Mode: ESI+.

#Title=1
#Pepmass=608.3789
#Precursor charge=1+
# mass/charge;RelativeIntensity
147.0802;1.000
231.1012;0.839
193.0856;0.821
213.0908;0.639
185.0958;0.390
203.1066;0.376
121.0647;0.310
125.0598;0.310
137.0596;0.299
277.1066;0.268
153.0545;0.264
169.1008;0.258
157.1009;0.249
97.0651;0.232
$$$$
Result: Low-mass fragments fit 169.1008 C13H13+, 157.1009 C12H13+, 125.0598 C7H9O2+, 97.0651 C6H9O+. No confident formula. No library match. tR 438 s.

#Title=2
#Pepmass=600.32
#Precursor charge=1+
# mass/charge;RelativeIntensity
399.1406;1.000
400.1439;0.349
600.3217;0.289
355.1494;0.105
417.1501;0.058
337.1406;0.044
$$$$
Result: Tentative composition C32H48NaO9+. The selected precursor is its M+1 isotope peak. tR 435 s.

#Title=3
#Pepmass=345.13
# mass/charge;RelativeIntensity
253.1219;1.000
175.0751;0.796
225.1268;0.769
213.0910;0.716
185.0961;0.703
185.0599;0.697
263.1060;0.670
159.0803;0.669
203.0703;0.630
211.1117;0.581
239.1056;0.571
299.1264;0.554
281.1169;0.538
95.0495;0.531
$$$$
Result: Reads as calcium adduct ion (CaC17H25N2OS+). tR 443 s.

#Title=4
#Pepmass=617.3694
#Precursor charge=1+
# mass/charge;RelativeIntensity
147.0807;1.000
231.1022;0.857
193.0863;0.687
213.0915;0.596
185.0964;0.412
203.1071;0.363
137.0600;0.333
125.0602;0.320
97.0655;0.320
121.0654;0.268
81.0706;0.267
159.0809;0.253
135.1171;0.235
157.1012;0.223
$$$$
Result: Low-mass fragments fit 157.1012 C12H13+, 135.1171 C10H15+, 125.0602 C7H9O2+, 121.0654 C8H9O+, 97.0655 C6H9O+, 81.0706 C6H9+. No confident formula. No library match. tR 444 s.

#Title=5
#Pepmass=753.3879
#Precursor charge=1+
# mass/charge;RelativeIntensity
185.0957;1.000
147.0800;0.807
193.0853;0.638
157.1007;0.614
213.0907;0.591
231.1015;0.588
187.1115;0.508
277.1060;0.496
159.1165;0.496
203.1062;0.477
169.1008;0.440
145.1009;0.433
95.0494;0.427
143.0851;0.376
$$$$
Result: Low-mass fragments fit 169.1008 C13H13+, 159.1165 C12H15+, 157.1007 C12H13+, 145.1009 C11H13+, 143.0851 C11H11+, 95.0494 C6H7O+. No confident formula. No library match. tR 435 s.

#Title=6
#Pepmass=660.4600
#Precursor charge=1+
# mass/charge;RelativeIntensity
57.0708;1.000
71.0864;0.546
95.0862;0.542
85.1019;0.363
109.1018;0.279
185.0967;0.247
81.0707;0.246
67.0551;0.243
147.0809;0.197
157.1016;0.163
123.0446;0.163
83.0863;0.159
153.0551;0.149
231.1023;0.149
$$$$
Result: Low-mass fragments fit 157.1016 C12H13+, 153.0551 C8H9O3+, 123.0446 C7H7O2+, 109.1018 C8H13+, 95.0862 C7H11+, 85.1019 C6H13+, 83.0863 C6H11+, 81.0707 C6H9+. No confident formula. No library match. tR 434 s.

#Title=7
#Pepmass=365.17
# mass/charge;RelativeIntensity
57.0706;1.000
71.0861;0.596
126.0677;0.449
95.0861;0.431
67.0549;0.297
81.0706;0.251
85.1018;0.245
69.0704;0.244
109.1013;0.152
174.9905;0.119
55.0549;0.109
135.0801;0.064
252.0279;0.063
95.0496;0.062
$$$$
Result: Low-mass fragments fit 109.1013 C8H13+, 95.0861 C7H11+, 95.0496 C6H7O+, 85.1018 C6H13+, 81.0706 C6H9+, 71.0861 C5H11+, 69.0704 C5H9+, 67.0549 C5H7+, 57.0706 C4H9+, 55.0549 C4H7+. No confident formula. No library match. tR 447 s.

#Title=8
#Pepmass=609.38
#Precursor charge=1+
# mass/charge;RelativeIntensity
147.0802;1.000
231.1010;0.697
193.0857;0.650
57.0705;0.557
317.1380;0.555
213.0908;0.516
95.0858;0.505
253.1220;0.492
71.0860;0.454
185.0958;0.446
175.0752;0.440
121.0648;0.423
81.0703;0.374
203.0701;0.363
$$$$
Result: Tentative composition C33H54NO9+. The selected precursor is its M+1 isotope peak. tR 446 s.

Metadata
Sample origin: Euphorbiaceae
Instrument: Q-Exactive Plus
Preparation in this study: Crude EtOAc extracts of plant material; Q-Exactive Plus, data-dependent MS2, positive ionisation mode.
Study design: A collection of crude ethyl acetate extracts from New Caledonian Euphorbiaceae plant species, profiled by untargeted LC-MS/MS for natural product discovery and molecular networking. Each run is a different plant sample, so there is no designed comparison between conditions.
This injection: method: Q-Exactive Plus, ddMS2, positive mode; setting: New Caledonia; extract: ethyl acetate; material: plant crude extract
Dataset: New Caledonian Euphorbiaceae part1
Accession: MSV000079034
